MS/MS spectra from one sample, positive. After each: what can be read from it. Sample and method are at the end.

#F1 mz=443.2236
97.0630[0.37] C4H10NaO+|121.0999[0.33]|123.0412[0.91] C5H8NaO2+|123.0803[1.00] C8H11O+|124.0857[0.60]|137.0967[0.27] C9H13O+|139.0743[0.30] C8H11O2+|165.0898[0.29]|169.0859[0.28] C9H13O3+|179.1045[0.30] C9H16NaO2+|181.0830[0.57] C8H14NaO3+|223.0941[0.30] C10H16NaO4+|237.1105[0.48]|255.1175[0.26]
-> Ion formula probably C20H36NaO9+. A better scan would help confirm this. It comes off at 646 s.

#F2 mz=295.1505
97.0648[0.24] C6H9O+|107.0856[0.23] C8H11+|109.0634[0.27] C5H10NaO+|109.1000[0.19]|111.0823[0.17]|123.0407[0.17] C5H8NaO2+|123.0800[0.57] C8H11O+|133.1024[0.17]|137.0962[0.30] C9H13O+|159.1163[0.22] C12H15+|179.0660[1.00]|235.0923[0.22] C11H16NaO4+|237.1084[0.88] C11H18NaO4+|295.1516[0.31] C14H24NaO5+ (precursor)
-> Ion formula probably C14H24NaO5+. A better scan would help confirm this. It comes off at 637 s.

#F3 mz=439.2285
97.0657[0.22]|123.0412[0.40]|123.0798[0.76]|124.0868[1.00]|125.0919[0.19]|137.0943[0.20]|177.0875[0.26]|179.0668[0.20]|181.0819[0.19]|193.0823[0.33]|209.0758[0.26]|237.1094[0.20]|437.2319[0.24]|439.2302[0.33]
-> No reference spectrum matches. No confident formula. Low-mass fragments fit 97.0657 C6H9O+. It comes off at 688 s.

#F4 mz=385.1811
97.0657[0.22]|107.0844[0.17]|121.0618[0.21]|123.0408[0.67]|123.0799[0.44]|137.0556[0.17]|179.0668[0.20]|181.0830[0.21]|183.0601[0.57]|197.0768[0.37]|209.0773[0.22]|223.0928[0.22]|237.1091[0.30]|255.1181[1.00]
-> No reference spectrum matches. No confident formula. Low-mass fragments fit 97.0657 C6H9O+. It comes off at 604 s.

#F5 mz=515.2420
123.0405[1.00]|123.0790[0.52]|137.0563[0.59]|181.0811[0.47] C5H13N2O5+|183.0611[0.36]|195.0986[0.55]|197.0768[0.53]|209.0764[0.36]|237.1082[0.36]|255.1189[0.48]|267.1204[0.29]|271.1141[0.28]|295.1483[0.29]|513.2612[0.25]
-> Ion formula probably C21H35N6O9+. This spectrum alone may not be enough to confirm it. It comes off at 562 s.

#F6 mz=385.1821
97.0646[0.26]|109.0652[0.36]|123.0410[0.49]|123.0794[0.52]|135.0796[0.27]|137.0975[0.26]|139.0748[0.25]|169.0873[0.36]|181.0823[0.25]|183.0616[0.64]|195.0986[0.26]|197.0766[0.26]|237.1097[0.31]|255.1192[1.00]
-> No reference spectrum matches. No confident formula. It comes off at 637 s.

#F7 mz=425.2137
111.0818[0.19]|121.1003[0.16] C9H13+|123.0418[0.24] C5H8NaO2+|123.0807[0.49] C8H11O+|124.0865[1.00]|137.0954[0.21] C9H13O+|177.0885[0.17] C9H14NaO2+|179.0671[0.16] C8H12NaO3+|181.0844[0.17]|183.0638[0.13]|223.0954[0.15]|237.1069[0.31]|295.1514[0.18]|425.2125[0.19] C20H34NaO8+ (precursor)
-> Ion formula probably C20H34NaO8+. This spectrum alone may not be enough to confirm it. It comes off at 685 s.

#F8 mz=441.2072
123.0411[1.00] C5H8NaO2+|123.0801[0.82] C8H11O+|137.0554[0.42]|137.0955[0.35] C9H13O+|177.0895[0.49]|179.1050[0.32] C9H16NaO2+|181.0837[0.59] C8H14NaO3+|183.0608[0.40]|193.0822[0.35] C9H14NaO3+|197.0783[0.59] C8H14NaO4+|209.0775[0.53] C9H14NaO4+|237.1087[0.60] C11H18NaO4+|255.1182[0.47] C11H20NaO5+|439.2264[0.40]
-> Ion formula probably C20H34NaO9+. A better scan would help confirm this. It comes off at 612 s.

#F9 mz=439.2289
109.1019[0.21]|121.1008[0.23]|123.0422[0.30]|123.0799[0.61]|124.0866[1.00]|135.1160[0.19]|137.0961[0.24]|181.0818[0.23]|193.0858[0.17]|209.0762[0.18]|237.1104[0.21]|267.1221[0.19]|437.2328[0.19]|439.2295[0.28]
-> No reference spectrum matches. No confident formula. Low-mass fragments fit 121.1008 C9H13+, 109.1019 C8H13+. It comes off at 676 s.

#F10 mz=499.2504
123.0409[0.85] C5H8NaO2+|123.0807[0.63] C8H11O+|124.0863[1.00]|137.0573[0.34] C6H10NaO2+|137.0968[0.28] C9H13O+|181.0845[0.67]|193.0805[0.33]|195.0991[0.26] C9H16NaO3+|197.0784[0.27] C8H14NaO4+|209.0774[0.42] C9H14NaO4+|223.0951[0.41]|237.1098[0.43] C11H18NaO4+|251.1264[0.30]|255.1194[0.32] C11H20NaO5+
-> Ion formula probably C23H40NaO10+. It comes off at 684 s.

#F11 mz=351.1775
97.0647[0.15] C6H9O+|107.0855[0.13] C8H11+|121.1009[0.11] C9H13+|123.0794[0.46] C8H11O+|124.0862[0.23]|137.0957[0.14] C9H13O+|179.0685[0.11] C8H12NaO3+|181.0824[0.15] C8H14NaO3+|235.0933[0.14] C11H16NaO4+|237.1069[0.17]|291.1568[0.12] C15H24NaO4+|293.1340[0.34] C14H22NaO5+|349.1832[1.00]|351.1784[0.27] C17H28NaO6+ (precursor)
-> Ion formula probably C17H28NaO6+. A better scan would help confirm this. It comes off at 657 s.

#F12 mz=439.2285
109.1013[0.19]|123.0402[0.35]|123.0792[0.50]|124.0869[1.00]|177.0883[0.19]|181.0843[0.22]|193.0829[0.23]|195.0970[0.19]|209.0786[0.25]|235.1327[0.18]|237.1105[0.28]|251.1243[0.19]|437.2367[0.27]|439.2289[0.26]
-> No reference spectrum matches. No confident formula. Low-mass fragments fit 109.1013 C8H13+. It comes off at 686 s.

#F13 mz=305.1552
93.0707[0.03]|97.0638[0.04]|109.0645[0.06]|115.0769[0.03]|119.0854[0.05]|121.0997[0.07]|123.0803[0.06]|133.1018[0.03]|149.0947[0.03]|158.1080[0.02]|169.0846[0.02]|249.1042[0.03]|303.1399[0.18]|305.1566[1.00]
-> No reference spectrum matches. No confident formula. Low-mass fragments fit 133.1018 C10H13+, 119.0854 C9H11+, 93.0707 C7H9+. It comes off at 643 s.

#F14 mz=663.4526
124.0853[0.06]|137.0575[0.07]|329.1565[0.06]|383.1401[0.07] C22H24O4P+|439.2027[0.37] C26H32O4P+|440.2064[0.06]|495.2653[1.00] C30H40O4P+|496.2685[0.29]|497.2688[0.08]|551.3269[0.62] C34H48O4P+|552.3315[0.21]|607.3872[0.34] C38H56O4P+|608.3913[0.17]|663.4543[0.10] C42H64O4P+ (precursor)
-> Likely Tris(2,4-di-tert-butylphenyl)phosphate, CC(C)(C)c1ccc(OP(=O)(Oc2ccc(C(C)(C)C)cc2C(C)(C)C)Oc2ccc(C(C)(C)C)cc2C(C)(C)C)c(C(C)(C)C)c1 (C42H63O4P, [M+H]+). It comes off at 688 s.
Ranked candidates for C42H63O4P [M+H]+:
0.82 Tris(2,4-di-tert-butylphenyl)phosphate, CC(C)(C)c1ccc(OP(=O)(Oc2ccc(C(C)(C)C)cc2C(C)(C)C)Oc2ccc(C(C)(C)C)cc2C(C)(C)C)c(C(C)(C)C)c1
0.18 not listed

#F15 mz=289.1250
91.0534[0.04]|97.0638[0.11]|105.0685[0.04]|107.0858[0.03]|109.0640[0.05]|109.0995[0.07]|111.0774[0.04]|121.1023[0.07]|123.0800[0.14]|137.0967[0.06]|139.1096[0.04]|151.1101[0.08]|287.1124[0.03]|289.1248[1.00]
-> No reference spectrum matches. Candidate ion formulas, none certain: C11H22NaO7+, score 0.11. Low-mass fragments fit 137.0967 C9H13O+, 121.1023 C9H13+, 107.0858 C8H11+. It comes off at 649 s.

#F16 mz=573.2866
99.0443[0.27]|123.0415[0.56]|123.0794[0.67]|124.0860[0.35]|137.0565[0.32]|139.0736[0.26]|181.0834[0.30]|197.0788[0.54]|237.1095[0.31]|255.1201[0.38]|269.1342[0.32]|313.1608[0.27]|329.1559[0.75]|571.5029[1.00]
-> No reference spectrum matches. No confident formula. It comes off at 655 s.

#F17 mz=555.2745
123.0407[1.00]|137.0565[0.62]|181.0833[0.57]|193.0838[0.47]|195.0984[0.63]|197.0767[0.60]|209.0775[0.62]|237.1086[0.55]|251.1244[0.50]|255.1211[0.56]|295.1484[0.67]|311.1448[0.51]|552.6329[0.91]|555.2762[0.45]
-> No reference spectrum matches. No confident formula. It comes off at 615 s.

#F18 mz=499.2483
123.0409[1.00] C5H8NaO2+|123.0791[0.47]|137.0965[0.29] C9H13O+|181.0827[0.65] C8H14NaO3+|183.0612[0.31] C7H12NaO4+|195.0969[0.36]|197.0777[0.37] C8H14NaO4+|209.0768[0.34] C9H14NaO4+|223.0928[0.27] C10H16NaO4+|235.1285[0.40] C12H20NaO3+|237.1069[0.44]|251.1235[0.28] C12H20NaO4+|255.1191[0.50] C11H20NaO5+|497.2621[0.27]
-> Ion formula probably C23H40NaO10+. It comes off at 584 s.

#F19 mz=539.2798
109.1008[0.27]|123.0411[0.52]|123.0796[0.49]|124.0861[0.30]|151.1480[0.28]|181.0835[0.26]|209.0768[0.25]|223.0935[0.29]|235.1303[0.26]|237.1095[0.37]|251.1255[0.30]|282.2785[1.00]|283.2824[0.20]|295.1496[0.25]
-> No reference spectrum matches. No confident formula. Low-mass fragments fit 151.1480 C11H19+, 109.1008 C8H13+. It comes off at 642 s.

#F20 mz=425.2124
95.0855[0.39] C7H11+|123.0406[0.73] C5H8NaO2+|123.0802[0.51] C8H11O+|124.0852[0.39]|177.0885[0.43] C9H14NaO2+|179.0662[0.57]|181.0823[0.55] C8H14NaO3+|183.0609[0.43]|209.0782[0.40] C9H14NaO4+|223.0923[0.42] C10H16NaO4+|237.1084[1.00] C11H18NaO4+|293.1317[0.46]|295.1525[0.39]|425.2120[0.45] C20H34NaO8+ (precursor)
-> Ion C20H34NaO8+, likely [M+Na]+ of C20H34O8; structure open. A better scan would help confirm this. It comes off at 620 s.

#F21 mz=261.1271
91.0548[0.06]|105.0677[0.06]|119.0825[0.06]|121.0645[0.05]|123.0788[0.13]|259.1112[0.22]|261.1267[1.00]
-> Composition C19H17O+; not identified further. It comes off at 514 s.

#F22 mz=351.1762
93.0695[0.16] C7H9+|109.1022[0.15] C8H13+|123.0420[0.26] C5H8NaO2+|123.0795[0.41] C8H11O+|133.1002[0.14] C10H13+|179.0674[0.16] C8H12NaO3+|181.0837[0.24] C8H14NaO3+|193.0825[0.27] C9H14NaO3+|223.0912[0.20]|235.0925[0.26] C11H16NaO4+|291.1562[0.24] C15H24NaO4+|293.1360[0.57]|349.1856[1.00]|351.1769[0.48] C17H28NaO6+ (precursor)
-> Ion C17H28NaO6+, likely [M+Na]+ of C17H28O6; structure open. A better scan would help confirm this. It comes off at 627 s.

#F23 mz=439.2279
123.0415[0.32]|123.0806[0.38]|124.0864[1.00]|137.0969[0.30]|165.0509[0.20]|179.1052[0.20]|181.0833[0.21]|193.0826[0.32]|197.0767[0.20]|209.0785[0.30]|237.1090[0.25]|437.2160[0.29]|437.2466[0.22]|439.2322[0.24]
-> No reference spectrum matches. Candidate ion formulas, none certain: C21H36NaO8+, score 0.10. Low-mass fragments fit 137.0969 C9H13O+. It comes off at 673 s.

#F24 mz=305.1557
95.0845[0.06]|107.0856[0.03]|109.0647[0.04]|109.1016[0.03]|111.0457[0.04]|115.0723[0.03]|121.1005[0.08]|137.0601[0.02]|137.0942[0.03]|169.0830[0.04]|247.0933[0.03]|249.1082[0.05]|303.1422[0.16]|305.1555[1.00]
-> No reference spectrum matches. No confident formula. Low-mass fragments fit 109.1016 C8H13+, 107.0856 C8H11+. It comes off at 610 s.

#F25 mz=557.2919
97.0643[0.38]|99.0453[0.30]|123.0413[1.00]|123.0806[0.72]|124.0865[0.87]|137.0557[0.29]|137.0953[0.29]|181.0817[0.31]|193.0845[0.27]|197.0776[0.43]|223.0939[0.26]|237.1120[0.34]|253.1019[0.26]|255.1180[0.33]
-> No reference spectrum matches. No confident formula. It comes off at 672 s.

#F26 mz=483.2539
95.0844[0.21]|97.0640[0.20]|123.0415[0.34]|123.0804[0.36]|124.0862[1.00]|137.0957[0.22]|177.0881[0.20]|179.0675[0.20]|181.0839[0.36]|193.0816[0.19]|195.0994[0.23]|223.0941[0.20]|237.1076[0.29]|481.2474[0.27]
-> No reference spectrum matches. No confident formula. It comes off at 657 s.

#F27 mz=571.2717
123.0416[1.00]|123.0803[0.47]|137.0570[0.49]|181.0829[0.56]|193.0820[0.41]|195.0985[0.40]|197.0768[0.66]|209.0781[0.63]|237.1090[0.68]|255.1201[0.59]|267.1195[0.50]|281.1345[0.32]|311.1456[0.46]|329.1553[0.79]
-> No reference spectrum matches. Candidate ion formulas, none certain: C26H44NaO12+, score 0.13. It comes off at 632 s.

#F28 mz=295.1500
107.0840[0.22]|109.1015[0.25] C8H13+|121.1006[0.20] C9H13+|123.0794[0.55] C8H11O+|135.1161[0.22] C10H15+|137.0956[0.25] C9H13O+|179.0674[0.98] C8H12NaO3+|179.1078[0.18] C11H15O2+|195.0993[0.24] C9H16NaO3+|235.0906[0.17]|235.1303[0.22] C12H20NaO3+|237.1074[1.00]|293.1317[0.17]|295.1481[0.36] C14H24NaO5+ (precursor)
-> Ion formula probably C14H24NaO5+. A better scan would help confirm this. It comes off at 604 s.

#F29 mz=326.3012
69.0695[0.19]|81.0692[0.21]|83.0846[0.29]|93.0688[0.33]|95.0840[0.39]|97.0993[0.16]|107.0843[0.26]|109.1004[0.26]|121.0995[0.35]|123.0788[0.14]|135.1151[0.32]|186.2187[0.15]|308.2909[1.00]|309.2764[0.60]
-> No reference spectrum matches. No confident formula. Losses from the precursor: NH3 to 309.2764, H2O to 308.2909. Low-mass fragments fit 83.0846 C6H11+, 69.0695 C5H9+. It comes off at 486 s.

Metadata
Source: Homo sapiens
Acquired on: maXis
Extract: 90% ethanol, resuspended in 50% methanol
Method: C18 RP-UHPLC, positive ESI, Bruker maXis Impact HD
Material: feces (swab extract)
Title: feeding study
